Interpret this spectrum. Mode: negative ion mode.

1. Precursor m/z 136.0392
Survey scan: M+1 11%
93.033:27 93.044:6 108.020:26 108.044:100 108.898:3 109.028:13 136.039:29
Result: Mass differences fit HCN to 109.028, CO to 108.044, HNCO to 93.033. No confident formula. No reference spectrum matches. Elutes at 59 s. CE 21.5.

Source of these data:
Organism: Solanum lycopersicum
MS platform: Thermo Q Exactive Plus Orbitrap
Run details: method: C30 reversed phase, negative mode; treatment: control (no waterlogging); strain: Moneymaker; material: roots; extract: isopropanol/chloroform/methanol lipid extraction; chromatography: Reversed phase; Thermo Accucore C30 (150 x 2.1mm,2.6um)
Study: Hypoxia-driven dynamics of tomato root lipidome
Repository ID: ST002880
